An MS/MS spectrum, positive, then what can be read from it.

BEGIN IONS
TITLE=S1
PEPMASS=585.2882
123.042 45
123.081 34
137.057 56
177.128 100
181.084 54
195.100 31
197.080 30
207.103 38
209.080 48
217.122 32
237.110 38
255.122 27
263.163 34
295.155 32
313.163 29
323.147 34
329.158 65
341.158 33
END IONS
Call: Formula candidates: C27H46NaO12+ (100% of fragment height). RT 545 s.

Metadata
Sample origin: Homo sapiens
Instrument: maXis
Sample metadata: method: C18 RP-UHPLC, positive ESI, Bruker maXis Impact HD; run type: standard; extract: 90% ethanol, resuspended in 50% methanol
Project: feeding study
Tags: human, fecal, swab wash test
